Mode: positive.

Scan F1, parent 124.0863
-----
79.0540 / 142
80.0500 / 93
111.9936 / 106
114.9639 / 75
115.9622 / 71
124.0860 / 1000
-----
C6H10N3+; most likely C6H9N3 as [M+H]+. No structure assigned. RT 6.4 min.

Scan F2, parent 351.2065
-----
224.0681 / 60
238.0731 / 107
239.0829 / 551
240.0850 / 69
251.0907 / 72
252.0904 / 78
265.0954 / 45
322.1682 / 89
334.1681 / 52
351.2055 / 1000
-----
Ion formula probably C22H27N2O2+. A better scan would help confirm this. RT 6.8 min.

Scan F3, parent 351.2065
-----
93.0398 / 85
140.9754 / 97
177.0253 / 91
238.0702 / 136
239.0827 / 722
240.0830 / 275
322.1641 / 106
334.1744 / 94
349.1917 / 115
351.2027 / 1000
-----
C22H27N2O2+; most likely C22H26N2O2 as [M+H]+. No structure assigned. RT 6.7 min.

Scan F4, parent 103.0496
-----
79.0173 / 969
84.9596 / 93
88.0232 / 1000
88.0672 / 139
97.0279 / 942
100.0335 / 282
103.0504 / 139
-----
Ion formula probably C3H7N2O2+. A better scan would help confirm this. Some main peaks are unassigned, so the spectrum may be mixed. RT 6.5 min.

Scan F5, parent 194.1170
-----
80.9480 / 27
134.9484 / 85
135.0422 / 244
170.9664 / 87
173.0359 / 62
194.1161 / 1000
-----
Ion formula C11H16NO2+; adduct and structure open. A better scan would help confirm this. RT 7.2 min.

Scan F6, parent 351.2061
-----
235.0851 / 19 = C15H11N2O+
236.0693 / 29 = C15H10NO2+
238.0743 / 136 = C14H10N2O2+•
239.0804 / 447 = C14H11N2O2+
240.0853 / 70
248.0661 / 17
251.0822 / 44 = C15H11N2O2+
252.0886 / 96 = C15H12N2O2+•
294.1363 / 29
351.2067 / 1000 = precursor
-----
[M+H]+ of C22H26N2O2; probably 1,4-Bis(butylamino)anthracene-9,10-dione, CCCCNc1ccc(NCCCC)c2c1C(=O)c1ccccc1C2=O or a near isomer. Class: Anthracenes. Estimated probability 0.81. RT 6.8 min.
Ranked candidates for C22H26N2O2 [M+H]+: 1,4-Bis(butylamino)anthracene-9,10-dione, CCCCNc1ccc(NCCCC)c2c1C(=O)c1ccccc1C2=O 0.09; 1-amino-4-(octylamino)anthracene-9,10-dione, CCCCCCCCNc1ccc(N)c2c1C(=O)c1ccccc1C2=O 0.09; none of these 0.82

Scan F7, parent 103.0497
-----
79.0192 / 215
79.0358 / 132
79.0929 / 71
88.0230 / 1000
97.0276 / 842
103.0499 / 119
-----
Ion formula probably C3H7N2O2+. A better scan would help confirm this. Some main peaks are unassigned, so the spectrum may be mixed. RT 6.8 min.

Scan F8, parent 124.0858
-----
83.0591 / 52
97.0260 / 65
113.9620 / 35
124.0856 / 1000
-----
Ion formula probably C6H10N3+. A better scan would help confirm this. RT 6.8 min.

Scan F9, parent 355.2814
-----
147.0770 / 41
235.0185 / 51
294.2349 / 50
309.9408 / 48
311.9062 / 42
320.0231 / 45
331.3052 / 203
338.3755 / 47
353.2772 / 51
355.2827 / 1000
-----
Ion formula probably C21H39O4+. A better scan would help confirm this. RT 6.3 min.

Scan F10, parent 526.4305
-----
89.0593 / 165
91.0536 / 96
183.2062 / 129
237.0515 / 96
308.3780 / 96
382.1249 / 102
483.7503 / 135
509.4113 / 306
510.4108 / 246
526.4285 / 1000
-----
No confident match or formula. RT 6.4 min.

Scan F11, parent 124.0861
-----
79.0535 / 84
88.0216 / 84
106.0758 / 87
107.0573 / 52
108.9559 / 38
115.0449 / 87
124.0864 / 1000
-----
Ion formula C6H10N3+; adduct and structure open. A better scan would help confirm this. RT 6.8 min.

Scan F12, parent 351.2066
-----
224.0752 / 29
235.0895 / 33
238.0729 / 78 = C14H10N2O2+•
239.0804 / 418 = C14H11N2O2+
240.0855 / 61
251.0822 / 61 = C15H11N2O2+
252.0882 / 73 = C15H12N2O2+•
294.1406 / 57
322.1703 / 36
351.2074 / 1000 = precursor
-----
[M+H]+ of C22H26N2O2; probably 1,4-Bis(butylamino)anthracene-9,10-dione, CCCCNc1ccc(NCCCC)c2c1C(=O)c1ccccc1C2=O or a near isomer. Class: Anthracenes. Estimated probability 0.81. RT 6.8 min.
Ranked candidates for C22H26N2O2 [M+H]+: 1,4-Bis(butylamino)anthracene-9,10-dione, CCCCNc1ccc(NCCCC)c2c1C(=O)c1ccccc1C2=O 0.09; 1-amino-4-(octylamino)anthracene-9,10-dione, CCCCCCCCNc1ccc(N)c2c1C(=O)c1ccccc1C2=O 0.09; none of these 0.82

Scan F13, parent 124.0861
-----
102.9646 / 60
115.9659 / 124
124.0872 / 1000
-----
Ion formula C6H10N3+; adduct and structure open. A better scan would help confirm this. RT 7.0 min.

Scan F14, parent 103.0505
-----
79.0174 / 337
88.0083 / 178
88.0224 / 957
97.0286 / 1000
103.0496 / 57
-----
Ion formula probably C3H7N2O2+. A better scan would help confirm this. Some main peaks are unassigned, so the spectrum may be mixed. RT 6.5 min.

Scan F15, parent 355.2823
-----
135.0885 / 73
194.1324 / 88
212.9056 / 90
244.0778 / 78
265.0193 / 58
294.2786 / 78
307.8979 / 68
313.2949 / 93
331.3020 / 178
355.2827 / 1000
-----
Ion formula probably C21H39O4+. A better scan would help confirm this. RT 6.2 min.

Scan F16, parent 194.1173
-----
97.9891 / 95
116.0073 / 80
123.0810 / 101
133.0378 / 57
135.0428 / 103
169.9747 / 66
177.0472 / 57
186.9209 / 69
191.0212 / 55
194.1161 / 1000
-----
Ion formula probably C11H16NO2+. RT 6.6 min.

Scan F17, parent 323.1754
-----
224.0706 / 45 = C14H10NO2+ loss of C6H13N
235.0593 / 62
235.0868 / 133 = C15H11N2O+ loss of C5H12O
236.0904 / 42
251.0795 / 258 = C15H11N2O2+ loss of C5H12
252.0876 / 441 = C15H12N2O2+•
253.0937 / 66
308.1528 / 110 = C19H20N2O2+•
309.1563 / 43
323.1751 / 1000 = precursor
-----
Tentatively 1-(methylamino)-4-(pentylamino)anthracene-9,10-dione, CCCCCNc1ccc(NC)c2c1C(=O)c1ccccc1C2=O or a related isomer (C20H22N2O2, [M+H]+). Class: Anthracenes. Estimated probability 0.52. RT 6.2 min.
Ranked candidates for C20H22N2O2 [M+H]+: 1-(methylamino)-4-(pentylamino)anthracene-9,10-dione, CCCCCNc1ccc(NC)c2c1C(=O)c1ccccc1C2=O 0.17; none of these 0.83

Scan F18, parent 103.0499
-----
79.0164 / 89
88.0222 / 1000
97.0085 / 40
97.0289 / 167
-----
Ion formula probably C3H7N2O2+. A better scan would help confirm this. Some main peaks are unassigned, so the spectrum may be mixed. RT 6.7 min.

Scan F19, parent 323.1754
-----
223.0862 / 54 = C14H11N2O+
224.0690 / 41 = C14H10NO2+ loss of C6H13N
225.0777 / 57
235.0661 / 64
235.0867 / 136 = C15H11N2O+ loss of C5H12O
251.0805 / 320 = C15H11N2O2+ loss of C5H12
252.0895 / 657 = C15H12N2O2+•
253.0924 / 184
308.1509 / 130 = C19H20N2O2+•
323.1748 / 1000 = precursor
-----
Tentatively 1-(methylamino)-4-(pentylamino)anthracene-9,10-dione, CCCCCNc1ccc(NC)c2c1C(=O)c1ccccc1C2=O or a related isomer (C20H22N2O2, [M+H]+). Class: Anthracenes. Estimated probability 0.52. RT 6.3 min.
Ranked candidates for C20H22N2O2 [M+H]+: 1-(methylamino)-4-(pentylamino)anthracene-9,10-dione, CCCCCNc1ccc(NC)c2c1C(=O)c1ccccc1C2=O 0.18; none of these 0.82

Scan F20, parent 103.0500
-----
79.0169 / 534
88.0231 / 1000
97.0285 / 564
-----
Ion formula probably C3H7N2O2+. A better scan would help confirm this. Some main peaks are unassigned, so the spectrum may be mixed. RT 6.8 min.

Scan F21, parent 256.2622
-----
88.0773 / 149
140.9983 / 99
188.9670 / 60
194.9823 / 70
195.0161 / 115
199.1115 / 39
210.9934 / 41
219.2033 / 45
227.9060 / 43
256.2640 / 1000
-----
Ion formula probably C16H34NO+. A better scan would help confirm this. RT 6.5 min.

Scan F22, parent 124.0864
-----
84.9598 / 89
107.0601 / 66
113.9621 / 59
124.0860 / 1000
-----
C6H10N3+; most likely C6H9N3 as [M+H]+. No structure assigned. RT 7.0 min.

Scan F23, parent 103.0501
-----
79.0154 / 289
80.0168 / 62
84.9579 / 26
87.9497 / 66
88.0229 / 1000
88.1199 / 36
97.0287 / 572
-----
Ion formula probably C3H7N2O2+. A better scan would help confirm this. Some main peaks are unassigned, so the spectrum may be mixed. RT 6.3 min.

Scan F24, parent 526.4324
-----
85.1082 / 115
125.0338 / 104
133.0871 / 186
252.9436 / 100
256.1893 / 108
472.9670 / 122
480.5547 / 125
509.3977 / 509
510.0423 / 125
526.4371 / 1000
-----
Unknown. RT 6.4 min.

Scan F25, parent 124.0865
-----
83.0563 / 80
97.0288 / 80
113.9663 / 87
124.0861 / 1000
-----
Ion formula probably C6H10N3+. RT 6.7 min.

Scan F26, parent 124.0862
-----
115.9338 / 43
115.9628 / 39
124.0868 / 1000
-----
Ion formula probably C6H10N3+. A better scan would help confirm this. RT 6.8 min.

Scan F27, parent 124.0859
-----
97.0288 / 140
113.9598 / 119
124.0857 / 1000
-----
Ion formula probably C6H10N3+. A better scan would help confirm this. RT 6.5 min.

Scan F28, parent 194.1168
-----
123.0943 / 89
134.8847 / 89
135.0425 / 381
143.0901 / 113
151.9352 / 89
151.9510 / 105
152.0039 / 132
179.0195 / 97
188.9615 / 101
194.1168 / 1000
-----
Ion formula probably C11H16NO2+. RT 6.7 min.

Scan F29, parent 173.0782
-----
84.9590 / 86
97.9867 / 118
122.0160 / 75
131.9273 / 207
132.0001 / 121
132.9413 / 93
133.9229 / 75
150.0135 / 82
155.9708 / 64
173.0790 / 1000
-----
Ion formula probably C6H14NaO4+. This spectrum alone may not be enough to confirm it. RT 6.2 min.

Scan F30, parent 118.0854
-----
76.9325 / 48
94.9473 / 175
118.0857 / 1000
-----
Ion formula probably C5H12NO2+. RT 7.3 min.

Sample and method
Source: Mus musculus
Instrument: maXis
Health: autism spectrum disorder model
Project: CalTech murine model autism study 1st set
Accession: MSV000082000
